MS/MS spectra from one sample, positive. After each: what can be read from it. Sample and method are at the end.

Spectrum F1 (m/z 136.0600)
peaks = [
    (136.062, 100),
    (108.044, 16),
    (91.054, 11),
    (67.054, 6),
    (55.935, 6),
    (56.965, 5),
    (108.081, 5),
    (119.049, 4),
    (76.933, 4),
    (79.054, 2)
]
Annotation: Ion formula C4H10NO4+; adduct and structure open. Possibly formed in the source. It comes off at 48 s.

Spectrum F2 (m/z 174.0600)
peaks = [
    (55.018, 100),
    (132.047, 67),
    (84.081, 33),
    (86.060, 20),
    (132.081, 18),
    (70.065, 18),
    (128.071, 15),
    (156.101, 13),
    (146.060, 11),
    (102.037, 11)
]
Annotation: Small ions: 128.071 C6H10NO2+, 86.060 C4H8NO+, 84.081 C5H10N+, 70.065 C4H8N+, 55.018 C3H3O+. It comes off at 45 s.

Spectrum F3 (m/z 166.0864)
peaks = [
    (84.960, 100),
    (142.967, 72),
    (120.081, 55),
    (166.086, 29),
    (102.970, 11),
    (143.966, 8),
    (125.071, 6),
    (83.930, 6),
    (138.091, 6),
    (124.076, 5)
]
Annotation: Ion formula C9H12NO2+; adduct and structure open. Some main peaks are unassigned, so the spectrum may be mixed. It comes off at 54 s.

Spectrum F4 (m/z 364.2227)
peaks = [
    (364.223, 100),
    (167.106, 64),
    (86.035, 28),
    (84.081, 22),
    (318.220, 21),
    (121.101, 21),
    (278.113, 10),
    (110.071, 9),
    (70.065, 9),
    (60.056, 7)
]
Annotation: Ion formula probably C19H30N3O4+. A better scan would help confirm this. It comes off at 40 s.
Assigned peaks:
  364.223 C19H30N3O4+ precursor
  278.113 C13H16N3O4+ (loss of C6H14)
  167.106 C10H15O2+ (loss of C9H15N3O2)
  121.101 C9H13+
  110.071 C5H8N3+
  84.081 C5H10N+
  70.065 C4H8N+

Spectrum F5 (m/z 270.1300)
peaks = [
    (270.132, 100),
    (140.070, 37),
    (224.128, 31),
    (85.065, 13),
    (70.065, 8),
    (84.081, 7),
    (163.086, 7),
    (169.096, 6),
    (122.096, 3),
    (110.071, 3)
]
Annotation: Small ions: 85.065 C5H9O+, 84.081 C5H10N+, 70.065 C4H8N+. It comes off at 42 s.

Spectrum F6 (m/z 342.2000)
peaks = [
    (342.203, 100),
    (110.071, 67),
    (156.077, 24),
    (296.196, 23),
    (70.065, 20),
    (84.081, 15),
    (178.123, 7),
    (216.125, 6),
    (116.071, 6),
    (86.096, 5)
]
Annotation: Precursor loses CH2O2 to 296.196. Small ions: 116.071 C5H10NO2+, 110.071 C5H8N3+, 86.096 C5H12N+, 84.081 C5H10N+, 70.065 C4H8N+. It comes off at 41 s.

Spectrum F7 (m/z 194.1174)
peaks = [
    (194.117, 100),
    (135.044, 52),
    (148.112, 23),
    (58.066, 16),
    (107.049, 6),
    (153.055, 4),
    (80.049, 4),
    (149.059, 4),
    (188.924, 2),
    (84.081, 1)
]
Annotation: [M]+ of C11H16NO2; a weak lead is (4-carboxyphenyl)methyl-trimethylazanium, C[N+](C)(C)Cc1ccc(C(=O)O)cc1 or something close to it. It comes off at 40 s.
Assigned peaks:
  194.117 C11H16NO2+ precursor
  149.059 C9H9O2+ (loss of C2H7N)
  148.112 C10H14N+ (loss of CH2O2)
  135.044 C8H7O2+ (loss of C3H9N)
  107.049 C7H7O+ (loss of C4H9NO)
  80.049 C5H6N+ (loss of C6H10O2)
  58.066 C3H8N+ (loss of C8H8O2)
Structure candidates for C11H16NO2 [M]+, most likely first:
  47% (4-carboxyphenyl)methyl-trimethylazanium, C[N+](C)(C)Cc1ccc(C(=O)O)cc1
  6% (3-carboxyphenyl)methyl-trimethylazanium, C[N+](C)(C)Cc1cccc(C(=O)O)c1
  47% not listed

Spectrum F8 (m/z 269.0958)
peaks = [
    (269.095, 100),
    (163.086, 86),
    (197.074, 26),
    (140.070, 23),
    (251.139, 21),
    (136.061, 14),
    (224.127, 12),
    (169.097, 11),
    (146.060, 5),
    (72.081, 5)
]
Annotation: Ion formula probably C12H17N2O3S+. A better scan would help confirm this. It comes off at 52 s.
Assigned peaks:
  269.095 C12H17N2O3S+ precursor
  197.074 C9H13N2OS+ (loss of C3H4O2)
  169.097 C8H13N2O2+ (loss of C4H4OS)
  163.086 C9H11N2O+ (loss of C3H6O2S)
  146.060 C9H8NO+ (loss of C3H9NO2S)
  140.070 C7H10NO2+ (loss of C5H7NOS)
  72.081 C4H10N+ (loss of C8H7NO3S)

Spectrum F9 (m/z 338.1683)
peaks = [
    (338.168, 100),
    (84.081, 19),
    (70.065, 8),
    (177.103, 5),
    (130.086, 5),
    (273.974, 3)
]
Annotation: Ion C14H25N3NaO5+, likely [M+Na]+ of C14H25N3O5; structure open. Another ion of the same compound would help confirm this. It comes off at 41 s.
Assigned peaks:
  338.168 C14H25N3NaO5+ precursor
  177.103 C10H13N2O+ (loss of C4H12NNaO4)
  130.086 C6H12NO2+
  84.081 C5H10N+
  70.065 C4H8N+

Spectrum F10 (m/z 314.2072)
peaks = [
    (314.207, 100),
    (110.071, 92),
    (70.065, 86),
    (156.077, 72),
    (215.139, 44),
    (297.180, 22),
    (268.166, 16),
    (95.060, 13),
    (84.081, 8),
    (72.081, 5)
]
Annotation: Ion C15H28N3O4+, likely [M+H]+ of C15H27N3O4; structure open. A better scan would help confirm this. It comes off at 45 s.
Assigned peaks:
  314.207 C15H28N3O4+ precursor
  297.180 C15H25N2O4+ (loss of NH3)
  268.166 C13H22N3O3+ (loss of C2H6O)
  215.139 C10H19N2O3+ (loss of C5H9NO)
  156.077 C6H10N3O2+ (loss of C9H18O2)
  110.071 C5H8N3+
  95.060 C5H7N2+
  84.081 C5H10N+
  72.081 C4H10N+
  70.065 C4H8N+

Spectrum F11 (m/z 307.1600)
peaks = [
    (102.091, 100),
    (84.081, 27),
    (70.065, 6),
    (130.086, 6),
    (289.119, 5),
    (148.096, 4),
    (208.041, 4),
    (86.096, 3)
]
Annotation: Small ions: 102.091 C5H12NO+, 84.081 C5H10N+, 70.065 C4H8N+. Formula candidates: C11H23N4O6+, score 0.47. It comes off at 43 s.

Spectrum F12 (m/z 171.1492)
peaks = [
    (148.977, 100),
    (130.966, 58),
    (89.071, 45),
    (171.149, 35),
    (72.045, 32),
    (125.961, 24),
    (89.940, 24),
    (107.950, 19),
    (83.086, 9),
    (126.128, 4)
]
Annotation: Ion formula probably C9H19N2O+. Some main peaks are unassigned, so the spectrum may be mixed. It comes off at 49 s.

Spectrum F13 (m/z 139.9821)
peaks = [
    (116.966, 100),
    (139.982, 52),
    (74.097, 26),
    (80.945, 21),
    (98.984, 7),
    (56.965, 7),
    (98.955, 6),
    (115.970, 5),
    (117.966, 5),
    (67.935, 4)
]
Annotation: Likely inorganic or metal-containing ion. A better scan would help confirm this. It comes off at 52 s.

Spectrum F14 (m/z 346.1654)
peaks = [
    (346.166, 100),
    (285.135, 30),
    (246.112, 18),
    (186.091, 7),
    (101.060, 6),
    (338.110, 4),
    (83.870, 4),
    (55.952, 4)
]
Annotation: Tentatively COc1cccc(OC)c1OCCNCC1COc2ccccc2O1 (C19H23NO5, [M+H]+). A better scan would help confirm this. It comes off at 50 s.
Assigned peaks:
  346.166 C19H24NO5+ precursor
  285.135 C17H19NO3+•
  246.112 C14H16NO3+ (loss of C5H8O2)
  186.091 C12H12NO+ (loss of C7H12O4)
  101.060 C5H9O2+
Structure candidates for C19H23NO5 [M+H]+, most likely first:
  51% COc1cccc(OC)c1OCCNCC1COc2ccccc2O1
  49% not listed

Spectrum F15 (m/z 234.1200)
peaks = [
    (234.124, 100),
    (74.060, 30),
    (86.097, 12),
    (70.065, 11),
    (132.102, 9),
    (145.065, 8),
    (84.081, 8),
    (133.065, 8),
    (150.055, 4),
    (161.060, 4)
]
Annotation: Small ions: 132.102 C6H14NO2+, 86.097 C5H12N+, 84.081 C5H10N+, 74.060 C3H8NO+, 70.065 C4H8N+. It comes off at 40 s.

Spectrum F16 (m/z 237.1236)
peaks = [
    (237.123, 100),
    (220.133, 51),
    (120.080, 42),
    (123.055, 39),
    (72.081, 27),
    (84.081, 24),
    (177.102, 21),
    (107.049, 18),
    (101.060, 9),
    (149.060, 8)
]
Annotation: Ion formula C12H17N2O3+; adduct and structure open. A better scan would help confirm this. It comes off at 39 s.
Assigned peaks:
  237.123 C12H17N2O3+ precursor
  177.102 C10H13N2O+ (loss of C2H4O2)
  149.060 C9H9O2+ (loss of C3H8N2O)
  123.055 C6H7N2O+ (loss of C6H10O2)
  120.080 C8H10N+ (loss of C4H7NO3)
  107.049 C7H7O+ (loss of C5H10N2O2)
  101.060 C5H9O2+ (loss of C7H8N2O)
  84.081 C5H10N+ (loss of C7H7NO3)
  72.081 C4H10N+ (loss of C8H7NO3)

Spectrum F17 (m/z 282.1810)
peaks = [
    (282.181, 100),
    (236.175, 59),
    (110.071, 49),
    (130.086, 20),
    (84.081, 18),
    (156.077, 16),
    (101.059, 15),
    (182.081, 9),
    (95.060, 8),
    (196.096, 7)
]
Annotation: [M+H]+ of C14H23N3O3; probably 3-(1H-imidazol-5-yl)-2-(octanoylamino)propanoic acid, CCCCCCCC(=O)NC(Cc1cnc[nH]1)C(=O)O or a near isomer. Likely class: Carboxylic acids and derivatives. It comes off at 44 s.
Assigned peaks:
  282.181 C14H24N3O3+ precursor
  236.175 C13H22N3O+ (loss of CH2O2)
  196.096 C10H14NO3+ (loss of C4H10N2)
  182.081 C9H12NO3+ (loss of C5H12N2)
  156.077 C6H10N3O2+ (loss of C8H14O)
  130.086 C6H12NO2+ (loss of C8H12N2O)
  110.071 C5H8N3+ (loss of C9H16O3)
  101.059 C5H9O2+ (loss of C9H15N3O)
  95.060 C5H7N2+ (loss of C9H17NO3)
  84.081 C5H10N+ (loss of C9H14N2O3)
Structure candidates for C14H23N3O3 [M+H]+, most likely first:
  20% 3-(1H-imidazol-5-yl)-2-(octanoylamino)propanoic acid, CCCCCCCC(=O)NC(Cc1cnc[nH]1)C(=O)O
  80% not listed

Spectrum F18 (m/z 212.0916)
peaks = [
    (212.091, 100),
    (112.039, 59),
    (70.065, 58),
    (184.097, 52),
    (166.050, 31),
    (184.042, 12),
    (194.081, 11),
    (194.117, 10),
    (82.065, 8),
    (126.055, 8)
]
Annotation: Ion formula C10H14NO4+; adduct and structure open. A better scan would help confirm this. It comes off at 53 s.
Assigned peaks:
  212.091 C10H14NO4+ precursor
  194.081 C10H12NO3+ (loss of H2O)
  184.097 C9H14NO3+ (loss of CO)
  166.050 C8H8NO3+ (loss of C2H6O)
  126.055 C6H8NO2+ (loss of C4H6O2)
  112.039 C5H6NO2+ (loss of C5H8O2)
  82.065 C5H8N+ (loss of C5H6O4)
  70.065 C4H8N+ (loss of C6H6O4)

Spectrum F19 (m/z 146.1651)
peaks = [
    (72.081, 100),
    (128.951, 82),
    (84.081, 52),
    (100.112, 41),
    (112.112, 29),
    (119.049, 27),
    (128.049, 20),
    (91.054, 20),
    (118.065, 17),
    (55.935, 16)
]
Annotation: [M+H]+ of C7H19N3, probably spermidine, NCCCCNCCCN. It comes off at 39 s.

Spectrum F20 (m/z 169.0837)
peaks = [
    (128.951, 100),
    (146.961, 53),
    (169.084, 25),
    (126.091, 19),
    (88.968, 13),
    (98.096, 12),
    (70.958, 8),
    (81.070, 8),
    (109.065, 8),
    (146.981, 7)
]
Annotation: Likely inorganic or metal-containing ion. It comes off at 55 s.

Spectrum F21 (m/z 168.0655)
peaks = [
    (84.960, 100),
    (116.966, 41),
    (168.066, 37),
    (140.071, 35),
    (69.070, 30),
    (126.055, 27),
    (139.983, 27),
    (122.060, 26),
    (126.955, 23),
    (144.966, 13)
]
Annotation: Ion formula C8H10NO3+; adduct and structure open. A better scan would help confirm this. It comes off at 50 s.

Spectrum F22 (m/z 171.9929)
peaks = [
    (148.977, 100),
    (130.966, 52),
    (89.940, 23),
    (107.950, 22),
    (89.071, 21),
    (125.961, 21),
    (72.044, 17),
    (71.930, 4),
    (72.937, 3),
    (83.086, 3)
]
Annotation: Likely inorganic or metal-containing ion. It comes off at 54 s.

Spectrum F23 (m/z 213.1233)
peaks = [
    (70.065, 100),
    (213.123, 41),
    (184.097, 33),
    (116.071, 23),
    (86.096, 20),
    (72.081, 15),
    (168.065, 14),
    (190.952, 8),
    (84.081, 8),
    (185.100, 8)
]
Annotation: [M+H]+ of C10H16N2O3; a weak lead is Pro-Pro, O=C(O)C1CCCN1C(=O)C1CCCN1 or something close to it. Likely class: Carboxylic acids and derivatives. It comes off at 44 s.
Assigned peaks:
  213.123 C10H17N2O3+ precursor
  184.097 C9H14NO3+ (loss of CH3N)
  168.065 C8H10NO3+ (loss of C2H7N)
  116.071 C5H10NO2+ (loss of C5H7NO)
  86.096 C5H12N+ (loss of C5H5NO3)
  84.081 C5H10N+ (loss of C5H7NO3)
  72.081 C4H10N+ (loss of C6H7NO3)
  70.065 C4H8N+ (loss of C6H9NO3)
Structure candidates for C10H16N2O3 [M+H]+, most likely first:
  52% Pro-Pro, O=C(O)C1CCCN1C(=O)C1CCCN1
  48% not listed

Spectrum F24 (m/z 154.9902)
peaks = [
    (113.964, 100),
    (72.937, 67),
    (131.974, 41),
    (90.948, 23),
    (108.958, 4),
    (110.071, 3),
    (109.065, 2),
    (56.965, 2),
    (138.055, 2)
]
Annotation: Likely inorganic or metal-containing ion. It comes off at 48 s.

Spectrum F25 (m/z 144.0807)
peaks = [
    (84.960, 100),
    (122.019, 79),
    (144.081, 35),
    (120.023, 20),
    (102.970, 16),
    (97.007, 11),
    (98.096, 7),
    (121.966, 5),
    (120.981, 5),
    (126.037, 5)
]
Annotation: Ion formula probably C10H10N+. The call may need more than this one scan. Some main peaks are unassigned, so the spectrum may be mixed. It comes off at 53 s.

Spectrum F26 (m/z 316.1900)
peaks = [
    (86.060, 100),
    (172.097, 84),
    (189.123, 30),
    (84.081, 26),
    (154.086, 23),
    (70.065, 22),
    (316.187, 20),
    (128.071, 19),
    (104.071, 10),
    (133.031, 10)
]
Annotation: Ion formula probably C19H26NO3+. The call may need more than this one scan. It comes off at 39 s.
Assigned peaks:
  316.187 C19H26NO3+ precursor
  172.097 C8H14NO3+ (loss of C11H12)
  154.086 C8H12NO2+ (loss of C11H14O)
  128.071 C6H10NO2+ (loss of C13H16O)
  104.071 C4H10NO2+
  86.060 C4H8NO+
  84.081 C5H10N+
  70.065 C4H8N+
Structure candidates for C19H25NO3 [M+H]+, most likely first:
  12% O=C(C=CC=CCCCCc1ccc(O)c(O)c1)N1CCCC1 (in silico)
  88% not listed

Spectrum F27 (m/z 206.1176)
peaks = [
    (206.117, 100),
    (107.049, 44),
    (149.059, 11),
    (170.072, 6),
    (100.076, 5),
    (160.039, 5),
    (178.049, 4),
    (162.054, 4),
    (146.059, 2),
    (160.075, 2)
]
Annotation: Ion C12H16NO2+, likely [M+H]+ of C12H15NO2; structure open. It comes off at 39 s.
Assigned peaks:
  206.117 C12H16NO2+ precursor
  170.072 C12H10O+•
  162.054 C9H8NO2+ (loss of C3H8)
  149.059 C9H9O2+ (loss of C3H7N)
  107.049 C7H7O+ (loss of C5H9NO)
  100.076 C5H10NO+ (loss of C7H6O)
Structure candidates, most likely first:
  43% N-cyclopropyl-3-(4-hydroxyphenyl)propanamide, O=C(CCc1ccc(O)cc1)NC1CC1 as [M+H]+
  3% O=C(CCc1ccc(O)cc1)NCCCO as [M+H-H2O]+ (in silico)
  54% not listed

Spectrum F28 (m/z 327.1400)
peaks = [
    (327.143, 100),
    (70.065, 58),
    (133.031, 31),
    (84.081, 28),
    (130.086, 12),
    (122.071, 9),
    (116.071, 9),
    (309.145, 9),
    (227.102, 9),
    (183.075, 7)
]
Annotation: Small ions: 130.086 C6H12NO2+, 122.071 C6H8N3+, 116.071 C5H10NO2+, 84.081 C5H10N+, 70.065 C4H8N+. It comes off at 41 s.

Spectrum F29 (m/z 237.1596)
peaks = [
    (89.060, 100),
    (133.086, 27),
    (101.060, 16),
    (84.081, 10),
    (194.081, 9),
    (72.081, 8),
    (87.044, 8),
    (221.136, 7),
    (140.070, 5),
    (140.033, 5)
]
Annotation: Ion formula C13H21N2O2+; adduct and structure open. A better scan would help confirm this. It comes off at 49 s.
Assigned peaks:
  140.070 C7H10NO2+ (loss of C6H11N)
  101.060 C5H9O2+ (loss of C8H12N2)
  87.044 C4H7O2+ (loss of C9H14N2)
  84.081 C5H10N+ (loss of C8H11NO2)
  72.081 C4H10N+ (loss of C9H11NO2)

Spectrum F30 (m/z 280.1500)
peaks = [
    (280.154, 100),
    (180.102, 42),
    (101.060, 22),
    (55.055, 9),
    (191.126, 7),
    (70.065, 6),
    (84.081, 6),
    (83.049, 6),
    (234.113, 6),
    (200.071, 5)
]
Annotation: Small ions: 101.060 C5H9O2+, 84.081 C5H10N+, 83.049 C5H7O+, 70.065 C4H8N+, 55.055 C4H7+. It comes off at 50 s.

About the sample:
Sample origin: Mus musculus
Acquired on: Q Exactive
Preparation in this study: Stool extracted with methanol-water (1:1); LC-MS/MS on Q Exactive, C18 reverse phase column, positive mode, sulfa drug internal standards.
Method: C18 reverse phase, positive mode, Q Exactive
Material: stool
Latitude and longitude as deposited: 42.06 N, 87.67 W
Time: surgery
Extract: methanol-water (1:1)
Strain: C57BL/6N
Treatment: BBS (control)
Sleep: sleep deprivation
Study: ONR Primary - Stool
Tags: sleep, GNPS, ONR, Stool, Metabolomics
